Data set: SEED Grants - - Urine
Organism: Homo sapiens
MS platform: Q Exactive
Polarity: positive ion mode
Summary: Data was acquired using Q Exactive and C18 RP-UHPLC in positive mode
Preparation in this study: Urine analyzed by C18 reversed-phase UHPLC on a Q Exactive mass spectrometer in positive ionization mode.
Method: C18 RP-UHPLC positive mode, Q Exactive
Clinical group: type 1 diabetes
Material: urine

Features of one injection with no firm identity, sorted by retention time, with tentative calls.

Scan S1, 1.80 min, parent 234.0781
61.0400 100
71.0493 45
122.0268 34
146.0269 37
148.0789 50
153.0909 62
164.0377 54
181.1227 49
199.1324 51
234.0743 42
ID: Ion C9H16NO4S+, likely [M+H]+ of C9H15NO4S; structure open.
Candidates for C9H15NO4S [M+H]+, with the chance of each: 0.19 CC(C)C(=O)NCCSC(=O)CC(=O)O; 0.81 not listed
Peak assignments: 71.0493 = C4H7O+; 122.0268 = C3H8NO2S+; 146.0269 = C5H8NO2S+; 148.0789 = C6H14NOS+; 153.0909 = C9H13O2+; 164.0377 = C5H10NO3S+

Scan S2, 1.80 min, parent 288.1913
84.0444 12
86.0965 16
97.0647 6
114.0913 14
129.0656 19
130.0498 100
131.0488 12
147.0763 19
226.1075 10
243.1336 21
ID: Probably FA 8:1 amide of glutamine, C13H22N2O4, as [M+NH4]+.
Peak assignments: 84.0444 = C4H6NO+; 86.0965 = C5H12N+; 97.0647 = C6H9O+; 114.0913 = C6H12NO+; 129.0656 = C5H9N2O2+; 130.0498 = C5H8NO3+; 131.0488 = C9H7O+; 147.0763 = C5H11N2O3+; 243.1336 = C11H19N2O4+

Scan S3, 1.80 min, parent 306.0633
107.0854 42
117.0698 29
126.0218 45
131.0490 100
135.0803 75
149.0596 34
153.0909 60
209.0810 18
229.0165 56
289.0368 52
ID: Neutral losses: NH3 to 289.0368. Candidate ion formulas, none certain: C11H16NO7S+ (score 0.62, explains 89%); C14H13ClN3O3+ (score 0.10, explains 91%). Under C11H16NO7S+: fragments: 289.0368 C11H13O7S+, 229.0165 C9H9O5S+, 209.0810 C11H13O4+, 153.0909 C9H13O2+, 149.0596 C9H9O2+, 135.0803 C9H11O+, 131.0490 C9H7O+, 126.0218 C2H8NO3S+, 117.0698 C9H9+, 107.0854 C8H11+.

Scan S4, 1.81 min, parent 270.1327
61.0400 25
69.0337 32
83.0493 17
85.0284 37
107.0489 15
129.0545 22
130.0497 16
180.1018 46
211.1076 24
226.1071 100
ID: Ion formula probably C13H20NO5+.
Peak assignments: 69.0337 = C4H5O+; 83.0493 = C5H7O+; 85.0284 = C4H5O2+; 107.0489 = C7H7O+; 129.0545 = C6H9O3+; 130.0497 = C5H8NO3+; 180.1018 = C10H14NO2+; 226.1071 = C11H16NO4+

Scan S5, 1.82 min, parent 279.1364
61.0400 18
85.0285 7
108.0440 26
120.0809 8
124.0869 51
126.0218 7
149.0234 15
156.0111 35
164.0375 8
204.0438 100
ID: Fragments with one fitting formula: 120.0809 C8H10N+, 85.0285 C4H5O2+.

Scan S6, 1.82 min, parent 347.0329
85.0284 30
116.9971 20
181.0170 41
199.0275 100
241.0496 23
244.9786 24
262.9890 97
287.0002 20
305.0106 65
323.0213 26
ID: Fragments with one fitting formula: 85.0284 C4H5O2+.

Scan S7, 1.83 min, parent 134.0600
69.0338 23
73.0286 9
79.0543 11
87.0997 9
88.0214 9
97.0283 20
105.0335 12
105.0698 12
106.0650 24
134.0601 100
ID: Ion C8H8NO+, likely [M+H]+ of C8H7NO; structure open.

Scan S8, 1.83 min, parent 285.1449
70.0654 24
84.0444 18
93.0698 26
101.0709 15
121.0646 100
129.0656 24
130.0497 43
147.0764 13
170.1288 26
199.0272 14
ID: Fragments with one fitting formula: 147.0764 C5H11N2O3+, 130.0497 C5H8NO3+, 129.0656 C5H9N2O2+, 101.0709 C4H9N2O+, 93.0698 C7H9+, 84.0444 C4H6NO+, 70.0654 C4H8N+. Possible markers: 84.0444 (glutamate or glutamine fragment), 70.0654 (proline immonium).

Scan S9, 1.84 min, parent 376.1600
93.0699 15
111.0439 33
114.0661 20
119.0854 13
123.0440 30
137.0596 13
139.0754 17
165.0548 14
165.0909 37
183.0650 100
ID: Ion C16H26NO9+, likely [M+NH4]+ of C16H22O9; structure open.
Peak assignments: 93.0699 = C7H9+; 111.0439 = C6H7O2+; 119.0854 = C9H11+; 123.0440 = C7H7O2+; 137.0596 = C8H9O2+; 139.0754 = C8H11O2+; 165.0548 = C9H9O3+; 165.0909 = C10H13O2+; 183.0650 = C9H11O4+

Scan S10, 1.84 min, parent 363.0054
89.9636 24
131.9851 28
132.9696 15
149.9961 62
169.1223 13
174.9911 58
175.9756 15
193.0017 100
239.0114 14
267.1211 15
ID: No confident match or formula.

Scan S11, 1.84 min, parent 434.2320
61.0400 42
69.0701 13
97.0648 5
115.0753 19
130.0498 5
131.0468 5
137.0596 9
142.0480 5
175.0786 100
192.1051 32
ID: Fragments with one fitting formula: 130.0498 C5H8NO3+, 115.0753 C6H11O2+, 97.0648 C6H9O+, 69.0701 C5H9+. Candidate ion formulas, none certain: C19H36N3O6S+ (score 0.15, explains 92%).

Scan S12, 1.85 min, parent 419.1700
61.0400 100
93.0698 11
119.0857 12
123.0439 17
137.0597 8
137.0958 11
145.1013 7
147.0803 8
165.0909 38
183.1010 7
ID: Fragments with one fitting formula: 145.1013 C11H13+, 123.0439 C7H7O2+, 119.0857 C9H11+, 93.0698 C7H9+. Candidate ion formulas, none certain: C23H23N4O4+ (score 0.26, explains 100%).

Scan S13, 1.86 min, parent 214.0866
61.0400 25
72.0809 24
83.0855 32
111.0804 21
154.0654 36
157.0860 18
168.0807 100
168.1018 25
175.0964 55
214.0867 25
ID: Ion C13H12NO2+, likely [M+H]+ of C13H11NO2; structure open.

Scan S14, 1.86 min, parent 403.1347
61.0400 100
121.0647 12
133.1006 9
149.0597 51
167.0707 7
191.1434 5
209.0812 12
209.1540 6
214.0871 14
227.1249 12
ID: Fragments with one fitting formula: 167.0707 C9H11O3+, 133.1006 C10H13+, 121.0647 C8H9O+.

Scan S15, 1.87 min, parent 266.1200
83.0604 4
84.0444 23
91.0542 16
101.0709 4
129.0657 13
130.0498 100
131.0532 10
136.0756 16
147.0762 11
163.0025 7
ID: Fragments with one fitting formula: 136.0756 C8H10NO+, 91.0542 C7H7+, 84.0444 C4H6NO+. Possible markers: 136.0756 (tyrosine immonium), 91.0542 (benzyl or tropylium), 84.0444 (glutamate or glutamine fragment).

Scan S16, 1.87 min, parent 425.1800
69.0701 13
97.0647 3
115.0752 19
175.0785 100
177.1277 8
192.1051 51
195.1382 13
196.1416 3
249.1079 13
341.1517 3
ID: Fragments with one fitting formula: 115.0752 C6H11O2+, 69.0701 C5H9+.

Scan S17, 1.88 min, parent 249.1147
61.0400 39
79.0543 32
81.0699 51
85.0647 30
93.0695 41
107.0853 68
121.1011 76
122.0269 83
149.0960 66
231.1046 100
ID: Neutral losses: H2O to 231.1046. Fragments with one fitting formula: 121.1011 C9H13+, 107.0853 C8H11+, 93.0695 C7H9+, 85.0647 C5H9O+, 81.0699 C6H9+, 79.0543 C6H7+.

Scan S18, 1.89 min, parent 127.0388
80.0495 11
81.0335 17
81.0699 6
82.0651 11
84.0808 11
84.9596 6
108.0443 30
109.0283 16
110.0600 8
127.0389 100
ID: Neutral losses: H2O to 109.0283, CH2O2 to 81.0335. Fragments with one fitting formula: 109.0283 C6H5O2+, 81.0335 C5H5O+.

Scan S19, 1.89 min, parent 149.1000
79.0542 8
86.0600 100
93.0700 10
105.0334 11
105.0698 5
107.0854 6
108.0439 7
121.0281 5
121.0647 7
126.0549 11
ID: Not annotated.

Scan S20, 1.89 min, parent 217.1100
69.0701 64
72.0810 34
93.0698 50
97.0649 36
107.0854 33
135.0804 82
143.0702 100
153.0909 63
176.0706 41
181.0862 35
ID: Fragments with one fitting formula: 107.0854 C8H11+, 97.0649 C6H9O+, 93.0698 C7H9+, 72.0810 C4H10N+, 69.0701 C5H9+.

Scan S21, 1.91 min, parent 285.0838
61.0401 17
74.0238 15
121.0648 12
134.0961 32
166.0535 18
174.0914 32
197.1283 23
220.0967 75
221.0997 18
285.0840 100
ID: Ion C13H14N2NaO4+, likely [M+Na]+ of C13H14N2O4; structure open. This ion alone may not settle the call.
Peak assignments: 74.0238 = C2H4NO2+; 121.0648 = C8H9O+; 134.0961 = C9H12N+; 174.0914 = C11H12NO+; 220.0967 = C12H14NO3+; 285.0840 = C13H14N2NaO4+ precursor

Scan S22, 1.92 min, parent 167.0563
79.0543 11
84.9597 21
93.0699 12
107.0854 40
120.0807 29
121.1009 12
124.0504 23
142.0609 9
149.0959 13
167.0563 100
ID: Ion C6H7N4O2+, likely [M+H]+ of C6H6N4O2; structure open.

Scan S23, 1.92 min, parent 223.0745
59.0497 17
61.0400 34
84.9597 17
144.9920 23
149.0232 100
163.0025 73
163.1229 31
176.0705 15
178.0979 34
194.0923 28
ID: Ion formula probably C7H15N2O4S+. This scan alone may not settle the call. Much of the strong signal is not assigned to this ion.

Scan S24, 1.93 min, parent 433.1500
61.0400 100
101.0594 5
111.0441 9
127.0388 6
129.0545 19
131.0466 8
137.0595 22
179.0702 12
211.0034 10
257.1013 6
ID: Fragments with one fitting formula: 129.0545 C6H9O3+, 111.0441 C6H7O2+. Candidate ion formulas, none certain: C23H21N4O5+ (score 0.46, explains 94%).

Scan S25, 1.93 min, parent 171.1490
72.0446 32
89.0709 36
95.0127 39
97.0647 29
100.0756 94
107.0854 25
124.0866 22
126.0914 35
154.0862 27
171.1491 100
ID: Ion C9H19N2O+, likely [M+H]+ of C9H18N2O; structure open.
Peak assignments: 72.0446 = C3H6NO+; 89.0709 = C3H9N2O+; 97.0647 = C6H9O+; 100.0756 = C5H10NO+; 107.0854 = C8H11+; 126.0914 = C7H12NO+; 171.1491 = C9H19N2O+ precursor

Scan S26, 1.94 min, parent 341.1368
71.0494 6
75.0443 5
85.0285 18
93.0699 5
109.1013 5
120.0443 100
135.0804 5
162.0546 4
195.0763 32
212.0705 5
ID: Fragments with one fitting formula: 135.0804 C9H11O+, 109.1013 C8H13+, 85.0285 C4H5O2+, 71.0494 C4H7O+. Candidate ion formulas, none certain: C12H25N2O7S+ (score 0.45, explains 100%).

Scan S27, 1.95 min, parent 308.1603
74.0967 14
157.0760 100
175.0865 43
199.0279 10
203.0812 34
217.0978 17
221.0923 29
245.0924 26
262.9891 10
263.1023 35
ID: Neutral losses: C2H7N to 263.1023, C3H9NO2 to 217.0978. Fragments with one fitting formula: 157.0760 C10H9N2+, 74.0967 C4H12N+. Candidate ion formulas, none certain: C15H22N3O4+ (score 0.43, explains 88%).

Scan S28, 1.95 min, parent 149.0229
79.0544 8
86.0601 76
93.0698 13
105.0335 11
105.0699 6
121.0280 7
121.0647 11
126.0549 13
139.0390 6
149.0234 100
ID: Ion formula probably C8H5O3+.

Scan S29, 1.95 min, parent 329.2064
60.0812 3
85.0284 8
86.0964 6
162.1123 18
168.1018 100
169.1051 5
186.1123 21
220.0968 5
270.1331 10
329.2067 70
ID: Ion C16H29N2O5+, likely [M+H]+ of C16H28N2O5; structure open.
Candidates for C16H28N2O5 [M+H]+, with the chance of each: 0.18 C[N+](C)(C)CC(CC(=O)[O-])OC(=O)CCC(=O)N1CCCCC1 (in silico); 0.82 not listed
Peak assignments: 85.0284 = C4H5O2+; 86.0964 = C5H12N+; 162.1123 = C7H16NO3+; 168.1018 = C9H14NO2+; 186.1123 = C9H16NO3+; 270.1331 = C13H20NO5+; 329.2067 = C16H29N2O5+ precursor

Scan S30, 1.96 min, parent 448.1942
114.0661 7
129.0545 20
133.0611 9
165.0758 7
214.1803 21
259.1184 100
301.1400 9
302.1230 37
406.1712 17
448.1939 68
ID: Tentatively NC1=NC2NCC(CNc3ccc(C(=O)NC(CCC(=O)O)C(=O)O)cc3)NC2C(=O)N1 (C19H25N7O6, [M+H]+). Class: Carboxylic acids and derivatives. This scan alone may not settle the call.
Candidates for C19H25N7O6 [M+H]+, with the chance of each: 0.52 NC1=NC2NCC(CNc3ccc(C(=O)NC(CCC(=O)O)C(=O)O)cc3)NC2C(=O)N1; 0.48 not listed
Peak assignments: 114.0661 = C4H8N3O+; 129.0545 = C6H9O3+; 133.0611 = C4H9N2O3+; 165.0758 = C6H13O5+; 302.1230 = C14H16N5O3+; 406.1712 = C18H24N5O6+; 448.1939 = C19H26N7O6+ precursor
